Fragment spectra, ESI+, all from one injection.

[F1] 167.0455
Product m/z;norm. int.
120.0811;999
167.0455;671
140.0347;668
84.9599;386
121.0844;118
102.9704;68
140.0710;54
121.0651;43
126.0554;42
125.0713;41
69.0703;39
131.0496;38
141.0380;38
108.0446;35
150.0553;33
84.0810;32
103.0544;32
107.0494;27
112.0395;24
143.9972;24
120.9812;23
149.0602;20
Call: Probably not a sample metabolite as such: calcium adduct ion, CaCH11N4O3+. tR 0.7 min.

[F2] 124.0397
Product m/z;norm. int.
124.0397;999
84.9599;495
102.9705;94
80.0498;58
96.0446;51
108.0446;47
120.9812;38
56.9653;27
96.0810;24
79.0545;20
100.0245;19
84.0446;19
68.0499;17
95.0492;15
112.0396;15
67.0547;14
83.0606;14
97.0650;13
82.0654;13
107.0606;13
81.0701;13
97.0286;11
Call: Tentative composition C6H6NO2+. This spectrum alone may not be enough to confirm it. tR 0.7 min.

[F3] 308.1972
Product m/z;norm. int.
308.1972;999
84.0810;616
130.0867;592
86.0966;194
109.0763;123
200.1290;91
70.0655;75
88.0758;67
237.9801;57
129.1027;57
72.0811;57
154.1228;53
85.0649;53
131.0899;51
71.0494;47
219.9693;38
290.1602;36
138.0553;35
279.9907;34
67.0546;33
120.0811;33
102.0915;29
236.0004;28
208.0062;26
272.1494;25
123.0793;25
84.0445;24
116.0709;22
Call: Tentative composition C16H26N3O3+. Class: Carboxylic acids and derivatives. tR 0.8 min.
Peak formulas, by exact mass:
  67.0546 = C5H7+
  70.0655 = C4H8N+
  71.0494 = C4H7O+
  72.0811 = C4H10N+
  84.0810 = C5H10N+
  85.0649 = C5H9O+
  86.0966 = C5H12N+
  88.0758 = C4H10NO+
  102.0915 = C5H12NO+
  109.0763 = C6H9N2+ (C10H17NO3 lost)
  120.0811 = C8H10N+ (C8H16N2O3 lost)
  129.1027 = C6H13N2O+ (C10H13NO2 lost)
  130.0867 = C6H12NO2+ (C10H14N2O lost)
  138.0553 = C7H8NO2+ (C9H18N2O lost)
  154.1228 = C9H16NO+ (C7H10N2O2 lost)
  200.1290 = C10H18NO3+ (C6H8N2 lost)
  308.1972 = precursor

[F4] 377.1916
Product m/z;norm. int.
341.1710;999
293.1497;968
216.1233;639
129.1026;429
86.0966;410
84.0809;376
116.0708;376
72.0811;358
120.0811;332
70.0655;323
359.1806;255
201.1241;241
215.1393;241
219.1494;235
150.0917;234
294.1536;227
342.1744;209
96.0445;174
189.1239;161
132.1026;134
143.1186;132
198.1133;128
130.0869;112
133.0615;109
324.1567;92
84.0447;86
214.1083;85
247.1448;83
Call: Likely formula C16H28N2O8 ([M+H]+, ion C16H29N2O8+). tR 0.6 min.
Peak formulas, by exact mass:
  70.0655 = C4H8N+
  72.0811 = C4H10N+
  84.0447 = C4H6NO+
  84.0809 = C5H10N+
  86.0966 = C5H12N+
  96.0445 = C5H6NO+
  116.0708 = C5H10NO2+
  120.0811 = C8H10N+
  129.1026 = C6H13N2O+
  130.0869 = C6H12NO2+
  132.1026 = C6H14NO2+
  133.0615 = C4H9N2O3+
  143.1186 = C7H15N2O+
  150.0917 = C9H12NO+
  189.1239 = C8H17N2O3+ (C8H12O5 lost)
  198.1133 = C10H16NO3+ (C6H13NO5 lost)
  201.1241 = C9H17N2O3+ (C7H12O5 lost)
  214.1083 = C10H16NO4+ (C6H13NO4 lost)
  215.1393 = C10H19N2O3+ (C6H10O5 lost)
  216.1233 = C10H18NO4+ (C6H11NO4 lost)
  219.1494 = C13H19N2O+ (C3H10O7 lost)
  247.1448 = C14H19N2O2+ (C2H10O6 lost)
  293.1497 = C15H21N2O4+ (CH8O4 lost)
  341.1710 = C16H25N2O6+ (2 H2O lost)

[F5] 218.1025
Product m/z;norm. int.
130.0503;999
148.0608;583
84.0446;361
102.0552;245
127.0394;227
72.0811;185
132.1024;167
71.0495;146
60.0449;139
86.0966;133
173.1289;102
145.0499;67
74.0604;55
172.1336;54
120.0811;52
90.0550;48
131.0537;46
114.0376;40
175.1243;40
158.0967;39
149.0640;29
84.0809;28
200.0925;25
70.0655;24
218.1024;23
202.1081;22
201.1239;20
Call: [M+H]+ of C9H15NO5; best candidate, uncertain: 2-(butanoylamino)pentanedioic acid, CCCC(=O)NC(CCC(=O)O)C(=O)O. Class: Carboxylic acids and derivatives. tR 0.7 min.
Chance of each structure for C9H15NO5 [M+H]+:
  2-(butanoylamino)pentanedioic acid, CCCC(=O)NC(CCC(=O)O)C(=O)O, p=0.67
  other, p=0.33
Peak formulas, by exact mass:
  60.0449 = C2H6NO+ (C7H10O4 lost)
  71.0495 = C4H7O+ (C5H9NO4 lost)
  72.0811 = C4H10N+ (C5H6O5 lost)
  74.0604 = C3H8NO+ (C6H8O4 lost)
  84.0446 = C4H6NO+ (C5H10O4 lost)
  86.0966 = C5H12N+ (C4H4O5 lost)
  90.0550 = C3H8NO2+ (C6H8O3 lost)
  102.0552 = C4H8NO2+ (C5H8O3 lost)
  120.0811 = C8H10N+ (CH6O5 lost)
  127.0394 = C6H7O3+ (C3H9NO2 lost)
  130.0503 = C5H8NO3+ (C4H8O2 lost)
  132.1024 = C6H14NO2+ (C3H2O3 lost)
  145.0499 = C6H9O4+ (C3H7NO lost)
  148.0608 = C5H10NO4+ (C4H6O lost)
  218.1024 = precursor

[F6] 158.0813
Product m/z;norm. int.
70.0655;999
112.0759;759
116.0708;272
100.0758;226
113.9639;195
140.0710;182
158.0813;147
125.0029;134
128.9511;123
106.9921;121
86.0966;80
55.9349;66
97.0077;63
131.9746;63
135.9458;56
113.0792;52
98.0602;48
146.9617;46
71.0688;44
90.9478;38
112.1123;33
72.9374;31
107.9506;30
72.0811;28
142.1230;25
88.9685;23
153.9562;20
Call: Likely N-acetylproline, CC(=O)N1CCCC1C(=O)O (C7H11NO3, [M+H]+). tR 0.6 min.
Chance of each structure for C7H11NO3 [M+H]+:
  N-acetylproline, CC(=O)N1CCCC1C(=O)O, p=0.72
  other, p=0.28
Peak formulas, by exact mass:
  70.0655 = C4H8N+ pyrrolinium (proline/pyrrolidine immonium)
  86.0966 = C5H12N+ (C2O3 lost)
  98.0602 = C5H8NO+ (C2H4O2 lost)
  100.0758 = C5H10NO+ (C2H2O2 lost)
  112.0759 = C6H10NO+ (CH2O2 lost)
  116.0708 = C5H10NO2+ (C2H2O lost)
  140.0710 = C7H10NO2+ (H2O lost)
  158.0813 = precursor

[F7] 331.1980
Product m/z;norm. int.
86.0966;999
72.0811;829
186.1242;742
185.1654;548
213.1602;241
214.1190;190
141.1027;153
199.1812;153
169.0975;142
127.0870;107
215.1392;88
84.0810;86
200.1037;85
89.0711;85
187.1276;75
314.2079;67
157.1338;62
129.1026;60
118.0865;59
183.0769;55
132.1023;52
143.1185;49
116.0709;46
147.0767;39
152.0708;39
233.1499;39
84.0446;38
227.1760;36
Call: [M+H]+ of C14H26N4O5; a weak lead is Asn-Val-Val, CC(C)C(NC(=O)C(NC(=O)C(N)CC(N)=O)C(C)C)C(=O)O or something close to it. Class: Polypeptides. tR 0.7 min.
Chance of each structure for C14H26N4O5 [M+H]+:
  Asn-Val-Val, CC(C)C(NC(=O)C(NC(=O)C(N)CC(N)=O)C(C)C)C(=O)O, p=0.37
  other, p=0.63
Peak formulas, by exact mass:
  72.0811 = C4H10N+
  84.0810 = C5H10N+
  86.0966 = C5H12N+
  89.0711 = C3H9N2O+
  116.0709 = C5H10NO2+
  118.0865 = C5H12NO2+
  127.0870 = C6H11N2O+
  129.1026 = C6H13N2O+
  132.1023 = C6H14NO2+ (C8H13N3O3 lost)
  141.1027 = C7H13N2O+ (C7H14N2O4 lost)
  143.1185 = C7H15N2O+ (C7H12N2O4 lost)
  157.1338 = C8H17N2O+ (C6H10N2O4 lost)
  169.0975 = C8H13N2O2+ (C6H14N2O3 lost)
  183.0769 = C8H11N2O3+ (C6H16N2O2 lost)
  185.1654 = C10H21N2O+ (C4H6N2O4 lost)
  186.1242 = C8H16N3O2+ (C6H11NO3 lost)
  199.1812 = C11H23N2O+ (C3H4N2O4 lost)
  200.1037 = C8H14N3O3+ (C6H13NO2 lost)
  213.1602 = C11H21N2O2+ (C3H6N2O3 lost)
  214.1190 = C9H16N3O3+ (C5H11NO2 lost)
  215.1392 = C10H19N2O3+ (C4H8N2O2 lost)

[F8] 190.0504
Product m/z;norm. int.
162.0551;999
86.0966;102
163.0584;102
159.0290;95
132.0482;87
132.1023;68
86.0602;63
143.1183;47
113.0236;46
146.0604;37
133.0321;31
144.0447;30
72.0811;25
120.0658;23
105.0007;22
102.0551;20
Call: [M+H]+ of C10H7NO3; best candidate, uncertain: Kynurenic acid, O=C(O)c1cc(=O)c2ccccc2[nH]1. Class: Quinolines and derivatives. tR 0.8 min.
Chance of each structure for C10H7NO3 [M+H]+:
  Kynurenic acid, O=C(O)c1cc(=O)c2ccccc2[nH]1, p=0.56
  8-hydroxy-2-quinolinecarboxylic acid, O=C(O)c1ccc2cccc(O)c2n1, p=0.05
  other, p=0.39
Peak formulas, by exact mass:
  113.0236 = C5H5O3+ (C5H3N lost)
  162.0551 = C9H8NO2+ (CO lost)

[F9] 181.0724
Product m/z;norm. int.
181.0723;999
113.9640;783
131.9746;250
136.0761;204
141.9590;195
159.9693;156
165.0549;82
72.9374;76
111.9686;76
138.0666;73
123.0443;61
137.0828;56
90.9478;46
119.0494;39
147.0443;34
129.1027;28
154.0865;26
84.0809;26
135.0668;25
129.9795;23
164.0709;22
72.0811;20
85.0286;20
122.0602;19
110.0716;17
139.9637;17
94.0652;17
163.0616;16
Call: Composition C7H9N4O2+; not identified further. Much of the strong signal is not assigned to this ion. tR 0.7 min.

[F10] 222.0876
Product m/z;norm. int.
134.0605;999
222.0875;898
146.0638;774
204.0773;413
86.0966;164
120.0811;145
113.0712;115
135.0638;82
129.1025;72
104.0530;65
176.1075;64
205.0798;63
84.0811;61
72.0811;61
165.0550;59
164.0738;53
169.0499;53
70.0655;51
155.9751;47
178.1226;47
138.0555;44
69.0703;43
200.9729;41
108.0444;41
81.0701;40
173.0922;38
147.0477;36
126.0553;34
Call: Tentative composition C10H12N3O3+. tR 0.8 min.
Chance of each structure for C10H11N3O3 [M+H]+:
  phorbatopsin B, NC1=NC(=O)C(C(O)c2ccc(O)cc2)N1, p=0.10
  other, p=0.90
Peak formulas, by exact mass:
  69.0703 = C5H9+ (C5H3N3O3 lost)
  70.0655 = C4H8N+ (C6H4N2O3 lost)
  81.0701 = C6H9+ (C4H3N3O3 lost)
  108.0444 = C6H6NO+ (C4H6N2O2 lost)
  113.0712 = C5H9N2O+ (C5H3NO2 lost)
  120.0811 = C8H10N+ (C2H2N2O3 lost)
  134.0605 = C8H8NO+ (C2H4N2O2 lost)
  138.0555 = C7H8NO2+ (C3H4N2O lost)
  165.0550 = C9H9O3+ (CH3N3 lost)
  204.0773 = C10H10N3O2+ (H2O lost)
  222.0875 = precursor

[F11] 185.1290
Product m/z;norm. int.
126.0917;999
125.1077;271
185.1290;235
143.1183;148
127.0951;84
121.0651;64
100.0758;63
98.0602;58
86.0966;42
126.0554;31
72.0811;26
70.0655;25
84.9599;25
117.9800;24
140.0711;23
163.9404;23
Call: Likely formula C9H16N2O2 ([M+H]+, ion C9H17N2O2+). tR 0.7 min.
Chance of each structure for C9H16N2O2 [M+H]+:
  N-[3-(2-oxopyrrolidin-1-yl)propyl]acetamide, CC(=O)NCCCN1CCCC1=O, p=0.44
  other, p=0.56
Peak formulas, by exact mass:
  86.0966 = C5H12N+ (C4H5NO2 lost)
  98.0602 = C5H8NO+ (C4H9NO lost)
  100.0758 = C5H10NO+ (C4H7NO lost)
  121.0651 = C8H9O+ (CH8N2O lost)
  125.1077 = C7H13N2+ (C2H4O2 lost)
  126.0917 = C7H12NO+ (C2H5NO lost)
  143.1183 = C7H15N2O+ (C2H2O lost)
  185.1290 = precursor

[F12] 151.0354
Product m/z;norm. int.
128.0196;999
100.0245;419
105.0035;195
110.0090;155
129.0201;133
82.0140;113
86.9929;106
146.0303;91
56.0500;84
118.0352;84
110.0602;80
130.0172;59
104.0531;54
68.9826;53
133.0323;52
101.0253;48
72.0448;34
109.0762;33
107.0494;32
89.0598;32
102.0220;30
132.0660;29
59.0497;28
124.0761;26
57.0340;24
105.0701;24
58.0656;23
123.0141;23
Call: Probably not a sample metabolite as such: magnesium adduct ion, MgC5H7N2O2+. tR 0.7 min.

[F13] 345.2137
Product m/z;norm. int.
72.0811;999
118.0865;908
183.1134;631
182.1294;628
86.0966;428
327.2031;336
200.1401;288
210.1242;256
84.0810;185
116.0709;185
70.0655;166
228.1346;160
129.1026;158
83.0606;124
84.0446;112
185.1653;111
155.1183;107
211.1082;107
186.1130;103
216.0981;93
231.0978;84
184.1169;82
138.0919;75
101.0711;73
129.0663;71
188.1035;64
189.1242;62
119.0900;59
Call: [M+H]+ of C15H28N4O5; a weak lead is Gln-Val-Val, CC(C)C(NC(=O)C(NC(=O)C(N)CCC(N)=O)C(C)C)C(=O)O or something close to it. tR 0.7 min.
Chance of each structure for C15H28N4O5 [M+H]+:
  Gln-Val-Val, CC(C)C(NC(=O)C(NC(=O)C(N)CCC(N)=O)C(C)C)C(=O)O, p=0.39
  other, p=0.61
Peak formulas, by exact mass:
  70.0655 = C4H8N+
  72.0811 = C4H10N+
  83.0606 = C4H7N2+
  84.0446 = C4H6NO+
  84.0810 = C5H10N+
  86.0966 = C5H12N+
  101.0711 = C4H9N2O+
  116.0709 = C5H10NO2+
  118.0865 = C5H12NO2+
  129.0663 = C5H9N2O2+
  129.1026 = C6H13N2O+
  138.0919 = C8H12NO+
  155.1183 = C8H15N2O+ (C7H14N2O4 lost)
  182.1294 = C9H16N3O+ (C6H13NO4 lost)
  183.1134 = C9H15N2O2+ (C6H14N2O3 lost)
  185.1653 = C10H21N2O+ (C5H8N2O4 lost)
  186.1130 = C9H16NO3+ (C6H13N3O2 lost)
  188.1035 = C7H14N3O3+ (C8H15NO2 lost)
  189.1242 = C8H17N2O3+ (C7H12N2O2 lost)
  200.1401 = C9H18N3O2+ (C6H11NO3 lost)
  210.1242 = C10H16N3O2+ (C5H13NO3 lost)
  211.1082 = C10H15N2O3+ (C5H14N2O2 lost)
  216.0981 = C8H14N3O4+ (C7H15NO lost)
  228.1346 = C10H18N3O3+ (C5H11NO2 lost)
  231.0978 = C9H15N2O5+ (C6H14N2 lost)
  327.2031 = C15H27N4O4+ (H2O lost)

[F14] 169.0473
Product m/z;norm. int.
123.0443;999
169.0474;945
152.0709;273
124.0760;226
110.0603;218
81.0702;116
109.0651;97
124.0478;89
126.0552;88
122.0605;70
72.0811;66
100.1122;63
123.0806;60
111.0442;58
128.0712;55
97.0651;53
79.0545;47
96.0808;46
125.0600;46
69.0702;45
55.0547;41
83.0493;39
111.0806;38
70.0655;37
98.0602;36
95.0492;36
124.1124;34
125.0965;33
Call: Tentative composition C6H10NaO4+. tR 0.8 min.

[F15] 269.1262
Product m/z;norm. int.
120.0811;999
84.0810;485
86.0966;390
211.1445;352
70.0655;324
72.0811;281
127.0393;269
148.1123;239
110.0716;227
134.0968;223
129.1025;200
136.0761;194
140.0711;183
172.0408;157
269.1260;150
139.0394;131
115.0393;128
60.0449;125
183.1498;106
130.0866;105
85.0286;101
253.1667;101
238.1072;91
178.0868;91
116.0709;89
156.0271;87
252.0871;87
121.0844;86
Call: Tentative composition C11H22KN2O3+. Another ion of the same compound would help confirm this. tR 0.8 min.
Peak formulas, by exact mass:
  60.0449 = C2H6NO+
  70.0655 = C4H8N+ (C7H14KNO3 lost)
  72.0811 = C4H10N+ (C7H12KNO3 lost)
  84.0810 = C5H10N+ (C6H12KNO3 lost)
  85.0286 = C4H5O2+ (C7H17KN2O lost)
  86.0966 = C5H12N+ (C6H10KNO3 lost)
  115.0393 = C5H7O3+ (C6H15KN2 lost)
  116.0709 = C5H10NO2+ (C6H12KNO lost)
  120.0811 = C8H10N+ (C3H12KNO3 lost)
  127.0393 = C6H7O3+ (C5H15KN2 lost)
  129.1025 = C6H13N2O+ (C5H9KO2 lost)
  130.0866 = C6H12NO2+ (C5H10KNO lost)
  134.0968 = C9H12N+ (C2H10KNO3 lost)
  136.0761 = C8H10NO+ (C3H12KNO2 lost)
  139.0394 = C7H7O3+ (C4H15KN2 lost)
  140.0711 = C7H10NO2+ (C4H12KNO lost)
  148.1123 = C10H14N+ (CH8KNO3 lost)
  172.0408 = C8H9KN2+•
  183.1498 = C10H19N2O+ (CH3KO2 lost)
  211.1445 = C11H19N2O2+ (H3KO lost)
  269.1260 = precursor

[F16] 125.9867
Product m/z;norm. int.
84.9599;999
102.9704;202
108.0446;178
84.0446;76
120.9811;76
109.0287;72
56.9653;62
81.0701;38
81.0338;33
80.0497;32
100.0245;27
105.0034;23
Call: Probably not a sample metabolite as such: calcium adduct ion, CaC3H4NO2+. tR 0.7 min.

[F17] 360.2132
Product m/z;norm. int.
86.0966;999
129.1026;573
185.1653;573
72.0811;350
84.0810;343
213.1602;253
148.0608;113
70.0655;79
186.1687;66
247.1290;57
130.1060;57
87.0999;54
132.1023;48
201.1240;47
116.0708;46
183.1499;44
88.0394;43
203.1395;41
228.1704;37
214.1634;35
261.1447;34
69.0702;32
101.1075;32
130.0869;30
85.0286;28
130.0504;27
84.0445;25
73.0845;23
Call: [M+H]+ of C16H29N3O6; a weak lead is Leu-Val-Glu, CC(C)CC(N)C(=O)NC(C(=O)NC(CCC(=O)O)C(=O)O)C(C)C or something close to it. Class: Polypeptides. tR 0.6 min.
Chance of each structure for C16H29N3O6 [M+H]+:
  Val-Ile-Glu, CCC(C)C(NC(=O)C(N)C(C)C)C(=O)NC(CCC(=O)O)C(=O)O, p=0.06
  Leu-Val-Glu, CC(C)CC(N)C(=O)NC(C(=O)NC(CCC(=O)O)C(=O)O)C(C)C, p=0.04
  Ile-Val-Glu, CCC(C)C(N)C(=O)NC(C(=O)NC(CCC(=O)O)C(=O)O)C(C)C, p=0.04
  other, p=0.86
Peak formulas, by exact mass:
  70.0655 = C4H8N+
  72.0811 = C4H10N+
  84.0810 = C5H10N+
  86.0966 = C5H12N+
  88.0394 = C3H6NO2+
  116.0708 = C5H10NO2+
  129.1026 = C6H13N2O+
  132.1023 = C6H14NO2+
  148.0608 = C5H10NO4+
  183.1499 = C10H19N2O+ (C6H11NO5 lost)
  185.1653 = C10H21N2O+ (C6H9NO5 lost)
  201.1240 = C9H17N2O3+ (C7H13NO3 lost)
  203.1395 = C9H19N2O3+ (C7H11NO3 lost)
  213.1602 = C11H21N2O2+ (C5H9NO4 lost)
  247.1290 = C10H19N2O5+ (C6H11NO lost)

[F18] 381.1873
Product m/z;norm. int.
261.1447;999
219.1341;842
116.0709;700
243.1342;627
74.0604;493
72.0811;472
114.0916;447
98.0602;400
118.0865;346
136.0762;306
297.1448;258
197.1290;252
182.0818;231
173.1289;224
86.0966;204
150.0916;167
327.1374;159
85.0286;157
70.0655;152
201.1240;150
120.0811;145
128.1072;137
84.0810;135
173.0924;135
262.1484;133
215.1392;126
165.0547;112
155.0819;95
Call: Likely formula C15H28N2O9 ([M+H]+, ion C15H29N2O9+). tR 0.6 min.
Peak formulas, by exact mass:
  70.0655 = C4H8N+
  72.0811 = C4H10N+
  74.0604 = C3H8NO+
  84.0810 = C5H10N+
  85.0286 = C4H5O2+
  86.0966 = C5H12N+
  98.0602 = C5H8NO+
  114.0916 = C6H12NO+
  116.0709 = C5H10NO2+
  118.0865 = C5H12NO2+
  120.0811 = C8H10N+
  128.1072 = C7H14NO+
  136.0762 = C8H10NO+
  150.0916 = C9H12NO+
  155.0819 = C7H11N2O2+
  165.0547 = C9H9O3+
  173.0924 = C7H13N2O3+
  173.1289 = C8H17N2O2+
  182.0818 = C9H12NO3+ (C6H17NO6 lost)
  197.1290 = C10H17N2O2+ (C5H12O7 lost)
  201.1240 = C9H17N2O3+ (C6H12O6 lost)
  215.1392 = C10H19N2O3+ (C5H10O6 lost)
  219.1341 = C9H19N2O4+ (C6H10O5 lost)
  243.1342 = C11H19N2O4+ (C4H10O5 lost)
  261.1447 = C11H21N2O5+ (C4H8O4 lost)
  297.1448 = C14H21N2O5+ (CH8O4 lost)

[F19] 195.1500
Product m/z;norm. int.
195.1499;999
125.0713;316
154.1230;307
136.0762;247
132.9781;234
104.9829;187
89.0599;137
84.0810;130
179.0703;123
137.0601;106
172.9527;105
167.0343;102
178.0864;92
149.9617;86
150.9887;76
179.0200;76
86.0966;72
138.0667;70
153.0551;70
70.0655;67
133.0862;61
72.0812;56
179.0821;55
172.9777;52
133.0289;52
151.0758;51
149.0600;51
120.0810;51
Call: Tentative composition C11H19N2O+. tR 0.7 min.

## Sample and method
Organism or sample type: Homo sapiens
Instrument: Q Exactive
Preparation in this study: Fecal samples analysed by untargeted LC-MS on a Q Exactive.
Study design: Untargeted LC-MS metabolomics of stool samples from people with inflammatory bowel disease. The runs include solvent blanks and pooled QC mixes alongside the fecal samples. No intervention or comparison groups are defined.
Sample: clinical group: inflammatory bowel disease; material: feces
Project: IBD Stool Samples Metabolomics
